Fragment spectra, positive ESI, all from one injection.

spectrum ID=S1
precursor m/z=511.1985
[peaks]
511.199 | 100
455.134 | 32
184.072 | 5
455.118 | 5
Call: Ion C23H38NaO7P2+, likely [M+Na]+ of C23H38O7P2; structure open. This ion alone may not settle the call. Confidence 0.72. Eluted at 2.2 min.
Peaks:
  511.199 precursor
  455.134 C19H30NaO7P2+ loss of C4H8
  184.072 C9H12O4+•

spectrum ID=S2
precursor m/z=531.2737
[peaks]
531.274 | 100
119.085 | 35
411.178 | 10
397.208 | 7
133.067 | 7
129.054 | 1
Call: Best ion formula, uncertain: C33H39O6+. This ion alone may not settle the call. Confidence 0.75. Eluted at 2.4 min.
Peaks:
  531.274 precursor
  129.054 C6H9O3+
  119.085 C9H11+

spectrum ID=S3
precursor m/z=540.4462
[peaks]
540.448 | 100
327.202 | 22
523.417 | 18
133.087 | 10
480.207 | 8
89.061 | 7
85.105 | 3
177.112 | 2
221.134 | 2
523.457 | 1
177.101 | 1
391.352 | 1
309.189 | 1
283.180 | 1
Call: Ion C28H62NO8+, likely [M+NH4]+ of C28H58O8; structure open. Confidence 0.85. Eluted at 2.4 min.
Peaks:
  540.448 precursor
  327.202 C14H31O8+
Candidates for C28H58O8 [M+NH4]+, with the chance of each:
  CCCCCCCCCCCCCCOCCOCCOCCOCCOCCOCCOCCO (26%)
  CCCCCCCCCCCCC(C)OCCOCCOCCOCCOCCOCCOCCO (in silico) (6%)
  not listed (68%)

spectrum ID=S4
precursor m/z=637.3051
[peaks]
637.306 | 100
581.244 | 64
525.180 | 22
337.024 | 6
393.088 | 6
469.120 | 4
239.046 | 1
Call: Best ion formula, uncertain: C33H51O8P2+. This ion alone may not settle the call. Confidence 0.76. Eluted at 2.5 min.
Peaks:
  637.306 precursor
  581.244 C29H43O8P2+ loss of C4H8
  525.180 C25H35O8P2+ loss of C8H16
  469.120 C21H27O8P2+ loss of C12H24
  393.088 C15H23O8P2+
  337.024 C11H15O8P2+

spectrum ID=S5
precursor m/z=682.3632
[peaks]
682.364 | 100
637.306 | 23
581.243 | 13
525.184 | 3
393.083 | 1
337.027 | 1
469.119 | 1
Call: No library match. Candidate ion formulas, none certain: C31H56NO15+ (92% of fragment height). Losses from the precursor: C2H7N to 637.306. Eluted at 2.5 min.

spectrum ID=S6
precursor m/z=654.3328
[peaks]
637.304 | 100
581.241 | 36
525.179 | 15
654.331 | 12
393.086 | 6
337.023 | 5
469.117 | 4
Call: [M+NH4]+ of C33H50O8P2; best candidate, uncertain: CC(C)(C)c1ccc(OP2(=O)OCC3(CO2)COP(=O)(Oc2ccc(C(C)(C)C)cc2C(C)(C)C)OC3)c(C(C)(C)C)c1. Confidence 0.63. Eluted at 2.6 min.
Peaks:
  654.331 precursor
  637.304 C33H51O8P2+ loss of NH3
  581.241 C29H43O8P2+ loss of C4H11N
  525.179 C25H35O8P2+ loss of C8H19N
  469.117 C21H27O8P2+ loss of C12H27N
  393.086 C15H23O8P2+
  337.023 C11H15O8P2+
Candidates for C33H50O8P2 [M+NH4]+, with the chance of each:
  CC(C)(C)c1ccc(OP2(=O)OCC3(CO2)COP(=O)(Oc2ccc(C(C)(C)C)cc2C(C)(C)C)OC3)c(C(C)(C)C)c1 (63%)
  not listed (37%)

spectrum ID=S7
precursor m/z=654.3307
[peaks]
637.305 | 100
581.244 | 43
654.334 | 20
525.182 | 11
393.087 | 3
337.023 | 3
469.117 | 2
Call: [M+NH4]+ of C33H50O8P2; best candidate, uncertain: CC(C)(C)c1ccc(OP2(=O)OCC3(CO2)COP(=O)(Oc2ccc(C(C)(C)C)cc2C(C)(C)C)OC3)c(C(C)(C)C)c1. Confidence 0.63. Eluted at 2.8 min.
Peaks:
  654.334 precursor
  637.305 C33H51O8P2+ loss of NH3
  581.244 C29H43O8P2+ loss of C4H11N
  525.182 C25H35O8P2+ loss of C8H19N
Candidates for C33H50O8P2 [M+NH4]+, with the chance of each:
  CC(C)(C)c1ccc(OP2(=O)OCC3(CO2)COP(=O)(Oc2ccc(C(C)(C)C)cc2C(C)(C)C)OC3)c(C(C)(C)C)c1 (63%)
  not listed (37%)

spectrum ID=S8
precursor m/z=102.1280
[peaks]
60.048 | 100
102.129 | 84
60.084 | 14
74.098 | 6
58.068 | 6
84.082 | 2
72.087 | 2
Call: Best ion formula, uncertain: C6H16N+. Eluted at 3.0 min.

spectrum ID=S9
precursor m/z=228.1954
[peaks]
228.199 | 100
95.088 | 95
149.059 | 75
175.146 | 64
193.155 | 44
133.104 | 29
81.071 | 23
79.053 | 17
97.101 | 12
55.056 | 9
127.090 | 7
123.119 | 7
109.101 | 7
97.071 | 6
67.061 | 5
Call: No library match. No confident formula. Fragments with one fitting formula: 109.101 C8H13+, 97.101 C7H13+, 81.071 C6H9+. Eluted at 3.0 min.

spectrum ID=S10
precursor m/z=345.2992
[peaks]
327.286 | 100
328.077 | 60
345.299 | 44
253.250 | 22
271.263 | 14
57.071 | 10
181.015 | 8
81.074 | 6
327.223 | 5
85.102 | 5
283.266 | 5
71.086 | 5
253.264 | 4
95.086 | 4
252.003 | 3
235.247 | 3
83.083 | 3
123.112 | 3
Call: The ion is C20H41O4+. This scan alone may not settle the call. Eluted at 3.1 min.

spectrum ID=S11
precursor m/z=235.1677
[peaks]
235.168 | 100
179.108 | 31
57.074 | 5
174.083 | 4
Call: [M+H]+ of C15H22O2; best candidate, uncertain: 3,5-Ditert-butyl-4-hydroxybenzaldehyde, CC(C)(C)c1cc(C=O)cc(C(C)(C)C)c1O. This scan alone may not settle the call. Confidence 0.54. Eluted at 3.1 min.
Peaks:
  235.168 precursor
  179.108 C11H15O2+ loss of C4H8
Candidates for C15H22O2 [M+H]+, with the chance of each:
  3,5-Ditert-butyl-4-hydroxybenzaldehyde, CC(C)(C)c1cc(C=O)cc(C(C)(C)C)c1O (54%)
  3,5-Di-tert-butylsalicylaldehyde, CC(C)(C)c1cc(C=O)c(O)c(C(C)(C)C)c1 (11%)
  not listed (35%)

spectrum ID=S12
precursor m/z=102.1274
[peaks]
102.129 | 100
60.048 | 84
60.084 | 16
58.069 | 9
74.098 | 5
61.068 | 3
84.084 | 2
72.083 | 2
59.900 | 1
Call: Best ion formula, uncertain: C6H16N+. Eluted at 3.3 min.

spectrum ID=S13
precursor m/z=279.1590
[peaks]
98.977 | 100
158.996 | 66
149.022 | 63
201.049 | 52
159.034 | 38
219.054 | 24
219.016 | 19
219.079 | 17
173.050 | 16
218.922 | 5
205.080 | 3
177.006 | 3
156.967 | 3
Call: Reads as calcium adduct ion (CaC10H27N2O4+). Confidence 0.73. Eluted at 3.3 min.

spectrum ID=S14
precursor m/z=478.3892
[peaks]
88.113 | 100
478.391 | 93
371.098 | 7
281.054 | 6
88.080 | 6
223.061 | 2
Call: Best ion formula, uncertain: C29H52NO4+. Confidence 0.85. Eluted at 3.6 min.
Peaks:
  478.391 precursor
  88.113 C5H14N+

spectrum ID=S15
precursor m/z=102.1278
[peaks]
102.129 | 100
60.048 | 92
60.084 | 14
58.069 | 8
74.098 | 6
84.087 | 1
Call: Best ion formula, uncertain: C6H16N+. Eluted at 3.7 min.

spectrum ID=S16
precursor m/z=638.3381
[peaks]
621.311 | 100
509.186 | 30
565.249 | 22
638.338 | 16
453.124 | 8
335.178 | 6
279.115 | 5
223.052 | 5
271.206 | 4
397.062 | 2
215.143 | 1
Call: Best ion formula, uncertain: C33H54NO7P2+. Confidence 0.59. Eluted at 4.8 min.
Peaks:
  638.338 precursor
  621.311 C33H51O7P2+ loss of NH3
  565.249 C29H43O7P2+ loss of C4H11N
  509.186 C25H35O7P2+ loss of C8H19N
  453.124 C21H27O7P2+ loss of C12H27N
  335.178 C19H28O3P+
  279.115 C15H20O3P+
  223.052 C11H12O3P+
Candidates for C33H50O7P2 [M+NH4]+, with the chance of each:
  CC(C)(C)c1ccc(OP2OCC3(CO2)COP(=O)(Oc2ccc(C(C)(C)C)cc2C(C)(C)C)OC3)c(C(C)(C)C)c1 (38%)
  not listed (62%)

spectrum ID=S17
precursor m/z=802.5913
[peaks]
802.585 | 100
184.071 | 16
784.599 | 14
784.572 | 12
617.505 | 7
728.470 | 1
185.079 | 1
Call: Best ion formula, uncertain: C44H83NO9P+. What was isolated is the M+2 isotope of that ion. Eluted at 5.1 min.

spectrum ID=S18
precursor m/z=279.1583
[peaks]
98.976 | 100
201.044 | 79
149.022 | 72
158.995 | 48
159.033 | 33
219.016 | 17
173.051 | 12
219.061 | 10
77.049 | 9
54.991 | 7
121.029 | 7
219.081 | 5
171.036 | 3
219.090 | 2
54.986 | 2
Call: Reads as calcium adduct ion (CaC10H27N2O4+). Confidence 0.73. Eluted at 5.3 min.

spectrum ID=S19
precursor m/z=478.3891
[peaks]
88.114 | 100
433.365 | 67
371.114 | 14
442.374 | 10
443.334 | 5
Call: Best ion formula, uncertain: C29H52NO4+. This scan alone may not settle the call. Eluted at 5.3 min.

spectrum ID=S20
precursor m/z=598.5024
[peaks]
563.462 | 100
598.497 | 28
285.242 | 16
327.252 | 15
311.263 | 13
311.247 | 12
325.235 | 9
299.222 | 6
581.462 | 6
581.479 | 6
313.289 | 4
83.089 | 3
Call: Best ion formula, uncertain: C35H68NO6+. This scan alone may not settle the call. Eluted at 5.4 min.

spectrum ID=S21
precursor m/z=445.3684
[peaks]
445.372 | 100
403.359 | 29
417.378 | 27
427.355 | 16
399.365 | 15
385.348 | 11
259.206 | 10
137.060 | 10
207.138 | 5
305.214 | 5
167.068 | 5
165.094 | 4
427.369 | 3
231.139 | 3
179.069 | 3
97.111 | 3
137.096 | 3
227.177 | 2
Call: Best ion formula, uncertain: C29H49O3+. Confidence 0.85. Eluted at 6.4 min.
Peaks:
  445.372 precursor
  403.359 C27H47O2+ loss of C2H2O
  399.365 C28H47O+ loss of CH2O2
  385.348 C27H45O+ loss of C2H4O2
  259.206 C18H27O+ loss of C11H22O2
  231.139 C15H19O2+
  207.138 C13H19O2+
  137.096 C9H13O+
  137.060 C8H9O2+

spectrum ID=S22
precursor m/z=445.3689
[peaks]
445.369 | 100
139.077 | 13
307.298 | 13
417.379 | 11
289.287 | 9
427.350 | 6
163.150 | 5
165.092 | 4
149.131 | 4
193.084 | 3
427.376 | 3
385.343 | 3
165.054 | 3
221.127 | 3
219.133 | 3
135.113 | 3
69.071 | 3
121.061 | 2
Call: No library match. No confident formula. Fragments with one fitting formula: 139.077 C8H11O2+, 135.113 C5H15N2O2+. Eluted at 6.9 min.

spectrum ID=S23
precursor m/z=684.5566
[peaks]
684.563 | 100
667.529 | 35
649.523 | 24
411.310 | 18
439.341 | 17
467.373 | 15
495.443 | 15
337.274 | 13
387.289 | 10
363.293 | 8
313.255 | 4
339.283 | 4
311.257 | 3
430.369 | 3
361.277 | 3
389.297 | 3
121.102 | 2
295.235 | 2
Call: Best ion formula, uncertain: C43H74NO5+. Class: Glycerolipids. Confidence 0.89. Eluted at 7.3 min.
Peaks:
  684.563 precursor
  667.529 C43H71O5+ loss of NH3
  649.523 C43H69O4+ loss of H2O + NH3
  495.443 C31H59O4+ loss of C12H15NO
  467.373 C28H51O5+
  439.341 C26H47O5+
  430.369 C28H48NO2+
  411.310 C24H43O5+
  387.289 C25H39O3+
  363.293 C26H37N+•
  361.277 C23H37O3+
  337.274 C21H37O3+
  313.255 C22H33O+
  311.257 C19H35O3+
  121.102 C9H13+

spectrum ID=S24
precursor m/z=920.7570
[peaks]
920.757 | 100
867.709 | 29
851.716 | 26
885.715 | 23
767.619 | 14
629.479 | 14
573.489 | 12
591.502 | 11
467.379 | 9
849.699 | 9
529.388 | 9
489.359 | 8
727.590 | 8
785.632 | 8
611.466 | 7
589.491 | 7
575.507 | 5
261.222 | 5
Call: Best ion formula, uncertain: C55H102NO9+. This scan alone may not settle the call. Confidence 0.76. Eluted at 7.6 min.
Peaks:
  920.757 precursor
  885.715 C55H97O8+ loss of H2O + NH3
  867.709 C55H95O7+ loss of 2 H2O + NH3
  849.699 C55H93O6+ loss of H9NO3
  591.502 C37H67O5+
  575.507 C37H67O4+
  573.489 C37H65O4+
  489.359 C30H49O5+
  467.379 C31H49NO2+•
  261.222 C18H29O+

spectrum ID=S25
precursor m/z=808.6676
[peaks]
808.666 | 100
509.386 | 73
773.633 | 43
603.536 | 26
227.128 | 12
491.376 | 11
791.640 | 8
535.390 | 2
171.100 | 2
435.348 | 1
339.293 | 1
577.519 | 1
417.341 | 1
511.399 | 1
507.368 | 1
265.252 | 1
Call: Best ion formula, uncertain: C48H90NO8+. Eluted at 7.6 min.
Peaks:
  808.666 precursor
  791.640 C48H87O8+ loss of NH3
  773.633 C48H85O7+ loss of H2O + NH3
  603.536 C39H71O4+
  509.386 C30H53O6+
  491.376 C30H51O5+
  227.128 C12H19O4+

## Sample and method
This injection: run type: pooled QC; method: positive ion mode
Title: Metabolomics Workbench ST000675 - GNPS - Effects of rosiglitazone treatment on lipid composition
